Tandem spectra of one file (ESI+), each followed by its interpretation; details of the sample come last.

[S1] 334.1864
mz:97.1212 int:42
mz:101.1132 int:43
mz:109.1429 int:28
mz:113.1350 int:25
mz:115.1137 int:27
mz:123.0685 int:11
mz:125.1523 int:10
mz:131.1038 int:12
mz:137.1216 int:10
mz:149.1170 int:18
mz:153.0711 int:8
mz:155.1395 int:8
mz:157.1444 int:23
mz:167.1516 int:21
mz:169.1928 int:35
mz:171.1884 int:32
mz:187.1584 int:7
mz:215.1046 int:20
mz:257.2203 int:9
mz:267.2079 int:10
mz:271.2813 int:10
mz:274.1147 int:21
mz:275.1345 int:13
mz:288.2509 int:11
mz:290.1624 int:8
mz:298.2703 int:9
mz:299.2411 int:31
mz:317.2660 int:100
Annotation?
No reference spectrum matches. No confident formula. Fragments with one fitting formula: 157.1444 C7H17N4+, 149.1170 C7H17O3+. Elutes at 539 s.

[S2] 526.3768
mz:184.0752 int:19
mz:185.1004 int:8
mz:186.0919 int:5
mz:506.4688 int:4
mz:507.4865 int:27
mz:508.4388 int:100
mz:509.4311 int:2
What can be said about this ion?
Tentative composition C26H55NO7P+. What was isolated is the M+2 isotope of that ion. Elutes at 558 s.

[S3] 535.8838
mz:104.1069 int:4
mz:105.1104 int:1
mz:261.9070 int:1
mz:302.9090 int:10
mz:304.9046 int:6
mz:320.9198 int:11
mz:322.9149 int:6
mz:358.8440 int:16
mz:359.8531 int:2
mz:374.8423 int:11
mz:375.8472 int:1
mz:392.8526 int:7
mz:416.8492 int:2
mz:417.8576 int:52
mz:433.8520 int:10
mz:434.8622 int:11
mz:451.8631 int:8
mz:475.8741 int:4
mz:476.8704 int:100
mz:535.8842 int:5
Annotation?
Likely inorganic or metal-containing ion. Estimated probability 0.80. Elutes at 533 s.

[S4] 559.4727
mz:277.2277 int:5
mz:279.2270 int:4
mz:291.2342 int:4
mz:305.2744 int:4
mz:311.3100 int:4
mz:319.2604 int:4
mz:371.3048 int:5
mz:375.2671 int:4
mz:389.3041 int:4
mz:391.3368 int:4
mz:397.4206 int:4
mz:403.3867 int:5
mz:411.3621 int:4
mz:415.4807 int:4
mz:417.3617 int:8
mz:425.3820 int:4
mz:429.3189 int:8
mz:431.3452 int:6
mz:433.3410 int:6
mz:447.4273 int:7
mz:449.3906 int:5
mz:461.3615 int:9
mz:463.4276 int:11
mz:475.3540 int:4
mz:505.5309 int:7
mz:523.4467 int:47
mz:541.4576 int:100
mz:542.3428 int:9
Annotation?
Tentative composition C36H63O4+. Elutes at 525 s.

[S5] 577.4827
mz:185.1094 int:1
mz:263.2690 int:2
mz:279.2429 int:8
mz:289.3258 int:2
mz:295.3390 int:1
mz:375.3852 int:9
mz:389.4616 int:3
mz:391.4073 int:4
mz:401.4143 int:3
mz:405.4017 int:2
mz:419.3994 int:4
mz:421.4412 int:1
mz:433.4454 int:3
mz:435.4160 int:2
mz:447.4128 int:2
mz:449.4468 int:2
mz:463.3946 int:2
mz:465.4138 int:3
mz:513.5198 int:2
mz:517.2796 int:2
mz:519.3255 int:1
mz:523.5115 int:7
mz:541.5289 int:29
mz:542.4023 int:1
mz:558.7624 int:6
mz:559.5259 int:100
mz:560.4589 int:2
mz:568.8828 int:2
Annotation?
The ion is C36H65O5+. This scan alone may not settle the call. Much of the strong signal is not assigned to this ion. Elutes at 541 s.

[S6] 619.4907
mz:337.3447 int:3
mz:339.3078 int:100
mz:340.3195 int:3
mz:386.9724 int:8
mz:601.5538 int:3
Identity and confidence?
Tentative composition C36H68NaO6+. This scan alone may not settle the call. Elutes at 561 s.

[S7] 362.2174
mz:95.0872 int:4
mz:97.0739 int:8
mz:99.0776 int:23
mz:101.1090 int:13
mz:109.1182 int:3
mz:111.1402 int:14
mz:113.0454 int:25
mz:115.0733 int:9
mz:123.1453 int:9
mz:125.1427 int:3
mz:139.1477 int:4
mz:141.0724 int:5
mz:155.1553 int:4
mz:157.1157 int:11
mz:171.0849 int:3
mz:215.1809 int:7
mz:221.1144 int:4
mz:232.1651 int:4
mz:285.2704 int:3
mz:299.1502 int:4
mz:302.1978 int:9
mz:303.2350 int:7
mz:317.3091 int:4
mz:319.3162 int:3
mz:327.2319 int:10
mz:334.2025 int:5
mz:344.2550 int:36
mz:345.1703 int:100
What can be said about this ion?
The ion is C17H32NO7+. This scan alone may not settle the call. Elutes at 523 s.

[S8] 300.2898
mz:95.0853 int:12 [C7H11+]
mz:97.1010 int:3
mz:109.1011 int:8 [C8H13+]
mz:111.1166 int:1
mz:123.1167 int:6 [C9H15+]
mz:125.1323 int:1
mz:137.1328 int:3
mz:151.1481 int:1
mz:221.2267 int:2
mz:239.2370 int:10 [C16H31O+]
mz:282.2794 int:29 [C18H36NO+]
mz:283.2634 int:97 [C18H35O2+]
mz:300.2897 int:100 [C18H38NO2+ precursor]
Best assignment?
Likely Palmitoylethanolamide, CCCCCCCCCCCCCCCC(=O)NCCO or a close isomer (C18H37NO2, [M+H]+). Class: Organonitrogen compounds. Estimated probability 0.74. Elutes at 536 s.
Ranked candidates for C18H37NO2 [M+H]+: Palmitoylethanolamide, CCCCCCCCCCCCCCCC(=O)NCCO: 74%; 2-aminoethyl hexadecanoate, CCCCCCCCCCCCCCCC(=O)OCCN: 4%; something else: 22%

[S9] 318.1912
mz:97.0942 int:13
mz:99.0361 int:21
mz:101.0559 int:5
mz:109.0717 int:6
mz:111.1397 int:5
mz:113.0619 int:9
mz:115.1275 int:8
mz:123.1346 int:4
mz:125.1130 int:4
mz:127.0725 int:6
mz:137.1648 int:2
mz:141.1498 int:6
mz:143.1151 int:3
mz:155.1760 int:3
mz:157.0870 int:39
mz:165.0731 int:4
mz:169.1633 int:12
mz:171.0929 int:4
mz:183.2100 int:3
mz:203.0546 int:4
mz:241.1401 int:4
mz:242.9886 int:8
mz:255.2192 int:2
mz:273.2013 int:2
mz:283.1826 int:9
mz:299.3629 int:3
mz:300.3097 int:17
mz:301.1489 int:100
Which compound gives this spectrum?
The ion is C15H28NO6+. This scan alone may not settle the call. Much of the strong signal is not assigned to this ion. Elutes at 544 s.

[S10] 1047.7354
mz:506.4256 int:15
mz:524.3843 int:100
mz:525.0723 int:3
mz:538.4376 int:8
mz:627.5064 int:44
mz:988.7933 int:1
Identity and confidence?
The ion is C52H109N2O14P2+. This scan alone may not settle the call. Much of the strong signal is not assigned to this ion. Elutes at 549 s.

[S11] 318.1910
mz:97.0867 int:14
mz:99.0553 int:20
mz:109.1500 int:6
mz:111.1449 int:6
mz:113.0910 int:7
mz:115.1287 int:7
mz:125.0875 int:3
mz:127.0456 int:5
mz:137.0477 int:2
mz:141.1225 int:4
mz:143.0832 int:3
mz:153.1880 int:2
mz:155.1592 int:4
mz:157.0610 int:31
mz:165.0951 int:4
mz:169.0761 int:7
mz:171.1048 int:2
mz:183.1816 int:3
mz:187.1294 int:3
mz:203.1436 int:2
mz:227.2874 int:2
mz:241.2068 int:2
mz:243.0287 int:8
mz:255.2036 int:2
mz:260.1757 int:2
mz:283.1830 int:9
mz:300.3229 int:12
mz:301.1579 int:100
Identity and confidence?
Tentative composition C15H28NO6+. This scan alone may not settle the call. Much of the strong signal is not assigned to this ion. Elutes at 575 s.

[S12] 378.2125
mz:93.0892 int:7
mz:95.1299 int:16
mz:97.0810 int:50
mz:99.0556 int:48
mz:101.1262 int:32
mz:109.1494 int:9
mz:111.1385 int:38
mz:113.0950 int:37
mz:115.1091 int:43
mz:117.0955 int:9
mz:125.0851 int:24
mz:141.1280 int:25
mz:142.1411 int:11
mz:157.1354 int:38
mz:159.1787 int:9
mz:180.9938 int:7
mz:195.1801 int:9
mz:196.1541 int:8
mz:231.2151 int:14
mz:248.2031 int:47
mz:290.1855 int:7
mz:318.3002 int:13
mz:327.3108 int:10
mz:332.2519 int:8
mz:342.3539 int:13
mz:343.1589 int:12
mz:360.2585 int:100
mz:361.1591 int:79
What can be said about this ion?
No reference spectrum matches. No confident formula. Fragments with one fitting formula: 141.1280 C9H17O+, 99.0556 C4H7N2O+. Elutes at 571 s.

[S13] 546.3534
mz:104.1069 int:2
mz:146.9820 int:100 [C2H5NaO4P+]
mz:285.2791 int:2
mz:341.3056 int:68 [C21H41O3+]
mz:363.2874 int:4
mz:487.2798 int:92 [C23H45NaO7P+]
mz:546.3542 int:19 [C26H54NNaO7P+ precursor]
What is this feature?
Likely the lipid LPC 18:0 (C26H54NO7P, [M+Na]+). Estimated probability 0.74. Elutes at 529 s.

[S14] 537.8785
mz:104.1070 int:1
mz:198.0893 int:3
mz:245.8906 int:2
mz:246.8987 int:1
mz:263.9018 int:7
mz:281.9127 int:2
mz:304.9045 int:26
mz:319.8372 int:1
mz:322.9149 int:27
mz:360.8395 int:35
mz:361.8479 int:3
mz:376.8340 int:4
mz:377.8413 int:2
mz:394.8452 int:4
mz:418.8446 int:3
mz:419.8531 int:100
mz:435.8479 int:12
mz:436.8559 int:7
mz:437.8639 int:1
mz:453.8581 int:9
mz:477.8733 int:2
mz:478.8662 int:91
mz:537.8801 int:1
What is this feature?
Likely inorganic or metal-containing ion. Estimated probability 0.80. Elutes at 554 s.

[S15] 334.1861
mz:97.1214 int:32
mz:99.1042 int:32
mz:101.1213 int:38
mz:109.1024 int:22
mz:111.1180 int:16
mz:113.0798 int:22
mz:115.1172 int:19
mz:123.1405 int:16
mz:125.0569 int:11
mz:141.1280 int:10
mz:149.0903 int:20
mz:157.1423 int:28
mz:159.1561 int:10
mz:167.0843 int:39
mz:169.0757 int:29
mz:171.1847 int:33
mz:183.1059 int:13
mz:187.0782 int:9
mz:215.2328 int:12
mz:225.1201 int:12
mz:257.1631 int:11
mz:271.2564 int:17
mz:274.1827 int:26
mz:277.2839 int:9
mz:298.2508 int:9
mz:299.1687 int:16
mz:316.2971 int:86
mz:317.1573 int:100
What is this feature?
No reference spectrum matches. No confident formula. Fragments with one fitting formula: 141.1280 C9H17O+. Elutes at 571 s.

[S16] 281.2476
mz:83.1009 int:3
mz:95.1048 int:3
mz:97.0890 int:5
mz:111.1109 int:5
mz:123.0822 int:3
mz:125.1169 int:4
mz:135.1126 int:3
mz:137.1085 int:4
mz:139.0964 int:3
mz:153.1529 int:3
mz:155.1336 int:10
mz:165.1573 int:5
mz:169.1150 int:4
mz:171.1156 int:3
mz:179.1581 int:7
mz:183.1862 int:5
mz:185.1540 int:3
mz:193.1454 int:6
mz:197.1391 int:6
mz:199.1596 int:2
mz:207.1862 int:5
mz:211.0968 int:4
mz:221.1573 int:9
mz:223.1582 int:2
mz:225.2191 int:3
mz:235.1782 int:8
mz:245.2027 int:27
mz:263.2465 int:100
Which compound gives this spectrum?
The ion is C18H33O2+. This scan alone may not settle the call. Much of the strong signal is not assigned to this ion. Elutes at 568 s.

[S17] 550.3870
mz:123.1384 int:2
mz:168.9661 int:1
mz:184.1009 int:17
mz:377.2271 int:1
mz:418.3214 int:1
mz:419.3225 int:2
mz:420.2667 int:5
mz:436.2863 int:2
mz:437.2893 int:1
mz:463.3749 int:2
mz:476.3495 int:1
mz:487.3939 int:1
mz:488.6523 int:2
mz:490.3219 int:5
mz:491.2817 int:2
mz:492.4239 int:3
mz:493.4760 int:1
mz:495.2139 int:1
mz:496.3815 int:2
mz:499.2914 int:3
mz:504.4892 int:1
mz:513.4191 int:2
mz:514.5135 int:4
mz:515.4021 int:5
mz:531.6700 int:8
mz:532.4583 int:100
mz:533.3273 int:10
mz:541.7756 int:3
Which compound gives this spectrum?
Tentative composition C28H57NO7P+. Much of the strong signal is not assigned to this ion. Elutes at 572 s.

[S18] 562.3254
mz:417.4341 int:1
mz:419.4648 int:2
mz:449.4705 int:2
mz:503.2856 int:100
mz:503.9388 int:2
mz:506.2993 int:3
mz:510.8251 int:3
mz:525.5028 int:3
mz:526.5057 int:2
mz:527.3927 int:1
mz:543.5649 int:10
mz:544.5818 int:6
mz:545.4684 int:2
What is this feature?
The ion is C26H54KNO7P+. This scan alone may not settle the call. Elutes at 553 s.

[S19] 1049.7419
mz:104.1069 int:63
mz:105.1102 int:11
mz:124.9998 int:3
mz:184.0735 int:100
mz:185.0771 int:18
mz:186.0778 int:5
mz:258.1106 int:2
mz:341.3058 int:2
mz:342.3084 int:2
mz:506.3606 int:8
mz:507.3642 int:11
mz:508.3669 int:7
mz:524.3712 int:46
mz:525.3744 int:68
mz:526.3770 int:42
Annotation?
The ion is C52H109N2O14P2+. What was isolated is the M+2 isotope of that ion. Estimated probability 0.95. Elutes at 551 s.

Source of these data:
Sample origin: Homo sapiens
MS platform: LTQ Velos ETD
Sample: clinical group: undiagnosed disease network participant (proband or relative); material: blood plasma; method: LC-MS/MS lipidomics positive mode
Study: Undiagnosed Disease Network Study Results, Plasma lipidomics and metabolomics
